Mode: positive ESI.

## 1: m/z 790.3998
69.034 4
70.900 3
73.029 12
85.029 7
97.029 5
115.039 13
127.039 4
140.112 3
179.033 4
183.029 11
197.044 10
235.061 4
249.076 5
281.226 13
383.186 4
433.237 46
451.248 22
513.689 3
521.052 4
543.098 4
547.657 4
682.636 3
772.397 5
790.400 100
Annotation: Fragments with one fitting formula: 127.039 C6H7O3+, 115.039 C5H7O3+, 97.029 C5H5O2+, 85.029 C4H5O2+. tR 4.9 min.

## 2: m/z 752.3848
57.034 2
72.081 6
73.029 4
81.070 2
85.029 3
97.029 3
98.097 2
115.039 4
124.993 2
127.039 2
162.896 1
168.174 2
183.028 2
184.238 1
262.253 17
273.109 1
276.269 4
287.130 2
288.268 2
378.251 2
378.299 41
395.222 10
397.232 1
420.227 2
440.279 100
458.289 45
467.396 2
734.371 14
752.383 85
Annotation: Formula candidates: C38H58NO14+ (75% of fragment height). Top candidate: [M+H]+ of C38H57NO14. Under C38H58NO14+: main product ions: 458.289 C27H40NO5+, 440.279 C27H38NO4+, 395.222 C25H31O4+, 378.299 C23H40NO3+, 262.253 C18H32N+, 73.029 C3H5O2+, 72.081 C4H10N+. tR 4.9 min.

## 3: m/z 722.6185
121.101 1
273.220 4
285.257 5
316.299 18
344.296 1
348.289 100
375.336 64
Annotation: Formula candidates: C46H80N3O3+ (96% of fragment height). Top candidate: [M+H]+ of C46H79N3O3. Under C46H80N3O3+: peaks explained: 375.336 C24H43N2O+, 348.289 C22H38NO2+, 316.299 C22H38N+, 285.257 C21H33+, 273.220 C19H29O+. tR 5.0 min.

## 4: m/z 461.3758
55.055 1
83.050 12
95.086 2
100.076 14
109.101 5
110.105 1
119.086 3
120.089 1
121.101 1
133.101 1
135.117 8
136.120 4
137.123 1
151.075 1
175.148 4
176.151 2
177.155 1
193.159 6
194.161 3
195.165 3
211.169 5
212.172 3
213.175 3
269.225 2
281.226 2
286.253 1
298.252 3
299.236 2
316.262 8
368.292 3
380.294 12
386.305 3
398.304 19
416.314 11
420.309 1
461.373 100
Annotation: Fragments with one fitting formula: 135.117 C10H15+, 133.101 C10H13+, 121.101 C9H13+, 119.086 C9H11+, 109.101 C8H13+, 100.076 C5H10NO+, 95.086 C7H11+, 83.050 C5H7O+. tR 5.1 min.

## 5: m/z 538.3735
51.025 1
70.066 3
97.029 2 C5H5O2+
123.117 1 C9H15+
138.960 1
151.146 1
157.049 4 C7H9O4+
191.181 2
283.242 10 C21H31+
301.252 9 C21H33O+
520.325 11
538.375 100 precursor
Annotation: Tentative composition C30H52NO7+. Another ion of the same compound would help confirm this. tR 4.9 min.

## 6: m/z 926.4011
69.034 2
107.049 2
127.039 2
133.065 1
133.101 1
137.060 3
143.085 2
145.101 1
151.075 16 C9H11O2+
161.096 45 C11H13O+
163.075 3
175.075 1
177.091 3
179.106 7 C11H15O2+
189.091 9 C12H13O2+
207.101 100 C12H15O3+
219.101 3
221.117 2
225.112 47 C12H17O4+
243.123 3
255.101 1
285.112 1
287.127 9 C17H19O4+
311.127 1
313.143 8 C19H21O4+
331.153 23 C19H23O5+
343.154 3
351.144 2
369.153 3
387.164 10 C18H27O9+
519.233 1
537.247 2
555.255 2
Annotation: Tentative composition C44H64NO20+. Another ion of the same compound would help confirm this. tR 4.9 min.

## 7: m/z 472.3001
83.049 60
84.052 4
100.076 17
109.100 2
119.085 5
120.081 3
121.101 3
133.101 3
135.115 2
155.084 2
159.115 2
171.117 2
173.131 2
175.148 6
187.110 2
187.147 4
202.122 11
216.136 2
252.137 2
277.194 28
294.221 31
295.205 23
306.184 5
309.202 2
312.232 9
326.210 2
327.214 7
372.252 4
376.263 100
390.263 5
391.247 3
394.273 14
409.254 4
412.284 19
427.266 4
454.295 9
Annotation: Fragments with one fitting formula: 119.085 C9H11+, 100.076 C5H10NO+. tR 5.1 min.

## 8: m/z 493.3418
72.081 4
106.065 13 C7H8N+
107.049 4
109.101 5 C8H13+
121.064 3
121.101 6 C9H13+
123.117 3
134.060 100 C8H8NO+
135.117 3
136.075 3
147.116 3
152.070 35 C8H10NO2+
161.132 3
163.148 3
165.091 8 C10H13O2+
173.132 4
175.148 3
177.163 7 C13H21+
187.148 3
189.163 3
255.210 4
256.133 4
267.210 3
269.226 8 C20H29+
279.210 36 C21H27+
281.226 3
295.205 3
296.237 7 C21H30N+ (C10H15NO3 lost)
297.221 36 C21H29O+ (C10H16N2O2 lost)
312.231 6 C21H30NO+ (C10H15NO2 lost)
314.247 13 C21H32NO+ (C10H13NO2 lost)
402.278 54 C28H36NO+ (C3H9NO2 lost)
412.263 3
430.273 95 C29H36NO2+ (C2H9NO lost)
448.284 31 C29H38NO3+ (C2H7N lost)
493.340 32 precursor
Annotation: C31H45N2O3+; most likely C31H44N2O3 as [M+H]+. No structure assigned. tR 5.1 min.

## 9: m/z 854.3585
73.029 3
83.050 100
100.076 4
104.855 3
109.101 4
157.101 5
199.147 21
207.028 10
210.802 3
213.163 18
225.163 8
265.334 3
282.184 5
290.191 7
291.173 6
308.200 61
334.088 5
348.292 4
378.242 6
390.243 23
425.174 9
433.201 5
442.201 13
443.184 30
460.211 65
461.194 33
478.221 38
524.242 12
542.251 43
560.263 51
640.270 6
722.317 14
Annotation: Losses from the precursor: C5H8O4 to 722.317. Fragments with one fitting formula: 157.101 C12H13+, 83.050 C5H7O+. tR 4.9 min.

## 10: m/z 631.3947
81.070 1
95.086 1
107.086 1
109.101 1
121.101 3 C9H13+
127.039 1
135.117 1
137.023 24 C7H5O3+
145.050 1
149.132 1
154.050 9 C7H8NO3+
155.034 1
161.132 1
163.148 1
175.148 1
180.065 2 C9H10NO3+
189.164 1
203.179 1
281.065 2 C13H13O7+
285.257 6 C21H33+
299.076 4 C13H15O8+
316.299 4 C22H38N+
438.299 32 C28H40NO3+ (C7H15NO5 lost)
600.352 5 C34H50NO8+ (CH5N lost)
631.394 100 precursor
Annotation: Tentative composition C35H55N2O8+. tR 5.0 min.

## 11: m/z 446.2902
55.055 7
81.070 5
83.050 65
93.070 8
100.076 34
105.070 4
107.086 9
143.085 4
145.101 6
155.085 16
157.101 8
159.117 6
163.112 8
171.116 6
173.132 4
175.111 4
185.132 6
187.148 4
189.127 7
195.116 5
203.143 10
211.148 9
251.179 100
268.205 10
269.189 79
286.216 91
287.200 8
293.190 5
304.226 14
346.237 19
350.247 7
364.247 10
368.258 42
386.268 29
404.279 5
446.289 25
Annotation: Formula candidates: C26H40NO5+ (97% of fragment height). Under C26H40NO5+: fragment formulas: 404.279 C24H38NO4+, 386.268 C24H36NO3+, 368.258 C24H34NO2+, 364.247 C21H34NO4+, 350.247 C24H32NO+, 346.237 C21H32NO3+, 304.226 C19H30NO2+, 287.200 C19H27O2+, 286.216 C19H28NO+, 269.189 C19H25O+, 268.205 C19H26N+, 251.179 C19H23+, 211.148 C16H19+, 203.143 C14H19O+, 195.116 C15H15+, 189.127 C13H17O+, 185.132 C14H17+, 175.111 C12H15O+, 173.132 C13H17+, 171.116 C13H15+, 163.112 C11H15O+, 159.117 C12H15+, 157.101 C12H13+, 155.085 C12H11+, 145.101 C11H13+, 143.085 C11H11+, 107.086 C8H11+, 105.070 C8H9+, 100.076 C5H10NO+, 93.070 C7H9+, 83.050 C5H7O+, 81.070 C6H9+, 55.055 C4H7+. tR 5.0 min.

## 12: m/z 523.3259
69.071 12 C5H9+
81.070 12 C6H9+
93.070 13 C7H9+
95.086 9 C7H11+
99.081 15 C6H11O+
107.086 29 C8H11+
109.102 17 C8H13+
125.096 19 C8H13O+
137.059 12
147.117 14 C11H15+
159.116 11 C12H15+
165.091 28 C10H13O2+
165.127 52 C11H17O+
173.096 11 C12H13O+
177.127 15 C12H17O+
195.138 11 C12H19O2+
199.148 9 C15H19+
215.143 14 C15H19O+
233.152 13 C15H21O2+
283.168 16 C19H23O2+
301.180 17 C19H25O3+
303.196 29 C19H27O3+
341.213 12
353.210 12
359.221 13 C22H31O4+ (C7H16O4 lost)
369.241 12
371.223 38
391.262 19 C27H35O2+ (C2H12O6 lost)
409.273 69 C27H37O3+ (C2H10O5 lost)
419.242 11 C24H35O6+ (C5H12O2 lost)
427.284 100 C27H39O4+ (C2H8O4 lost)
445.294 97 C27H41O5+ (C2H6O3 lost)
469.296 10 C29H41O5+ (3 H2O lost)
487.308 16
505.312 23
505.371 15
Annotation: [M+H]+ of C29H46O8; a weak lead is 20-Hydroxyecdysone 22-acetate, CC(=O)OC(CCC(C)(C)O)C(C)(O)C1CCC2(O)C3=CC(=O)C4CC(O)C(O)CC4(C)C3CCC12C or something close to it. tR 5.1 min.
Candidates for C29H46O8 [M+H]+, with the chance of each: 20-Hydroxyecdysone 22-acetate, CC(=O)OC(CCC(C)(C)O)C(C)(O)C1CCC2(O)C3=CC(=O)C4CC(O)C(O)CC4(C)C3CCC12C, p=41%; 3-O-Acetyl-20-hydroxyecdysone, CC(=O)OC1CC2C(=O)C=C3C(CCC4(C)C(C(C)(O)C(O)CCC(C)(C)O)CCC34O)C2(C)CC1O, p=5%; Viticosterone E, CC(=O)OC(C)(C)CCC(O)C(C)(O)C1CCC2(O)C3=CC(=O)C4CC(O)C(O)CC4(C)C3CCC12C, p=5%; 2-O-Acetyl-20-hydroxyecdysone, CC(=O)OC1CC2(C)C(CC1O)C(=O)C=C1C2CCC2(C)C(C(C)(O)C(O)CCC(C)(C)O)CCC12O, p=3%; not listed, p=46%

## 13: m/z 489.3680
55.054 3
81.070 2
83.050 28 C5H7O+
100.076 29 C5H10NO+
107.049 4
109.101 4
123.117 3
131.085 2
157.100 2
165.091 6 C10H13O2+
171.115 1
179.178 2
188.107 4 C12H14NO+
202.122 7 C13H16NO+
214.122 4 C14H16NO+
228.138 3
230.153 2
242.155 2
244.169 2
256.168 1
258.185 4
272.199 2
281.226 12 C21H29+
282.185 1
284.201 3
298.215 3
298.252 5
299.236 6 C21H31O+ (C8H18N2O3 lost)
310.215 2
312.232 3
380.294 100 C26H38NO+ (C3H11NO3 lost)
398.305 16 C26H40NO2+ (C3H9NO2 lost)
408.325 2
458.325 6 C28H44NO4+ (CH5N lost)
471.321 3
489.369 46 precursor
Annotation: C29H49N2O4+; most likely C29H48N2O4 as [M+H]+. No structure assigned. tR 5.2 min.

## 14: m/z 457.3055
72.081 8 C4H10N+
81.070 1
83.050 100 C5H7O+
84.081 2
100.076 4
109.065 1
122.061 1
127.075 2
133.102 1
136.075 2
165.091 17 C10H13O2+
191.143 2
204.101 2
205.125 1
209.156 2
295.211 3
308.207 8
312.239 3
314.254 1
326.176 3
326.218 35
330.250 2
344.230 4
390.252 5
392.269 3
394.284 7
408.205 1
408.264 14
410.281 3
412.235 1
412.296 12
421.297 6
426.212 2
426.276 21
439.242 2
439.309 22
Annotation: Tentative composition C27H41N2O4+. tR 5.1 min.

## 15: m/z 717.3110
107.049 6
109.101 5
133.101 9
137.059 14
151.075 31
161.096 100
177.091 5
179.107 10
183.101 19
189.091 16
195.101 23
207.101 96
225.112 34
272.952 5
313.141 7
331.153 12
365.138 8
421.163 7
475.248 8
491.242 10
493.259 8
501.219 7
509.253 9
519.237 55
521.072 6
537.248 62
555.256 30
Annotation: Losses from the precursor: C6H12O6 to 537.248. Fragments with one fitting formula: 151.075 C9H11O2+, 133.101 C10H13+, 107.049 C7H7O+. tR 4.9 min.

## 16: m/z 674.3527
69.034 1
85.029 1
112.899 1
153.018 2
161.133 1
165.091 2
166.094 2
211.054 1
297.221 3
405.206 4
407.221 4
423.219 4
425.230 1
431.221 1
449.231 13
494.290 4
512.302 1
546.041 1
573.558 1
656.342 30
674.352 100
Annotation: Losses from the precursor: H2O to 656.342, C6H12O6 to 494.290. tR 4.9 min.

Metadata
Sample origin: Sarcococca ruscifolia
Mass spectrometer: Orbitrap Fusion
Study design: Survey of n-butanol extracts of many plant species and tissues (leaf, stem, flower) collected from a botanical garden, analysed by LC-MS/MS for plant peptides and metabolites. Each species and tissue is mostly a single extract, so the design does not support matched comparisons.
Run details: material: stem; setting: botanical garden, adult live plants
Study: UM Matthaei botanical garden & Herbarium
Keywords: Plant peptides
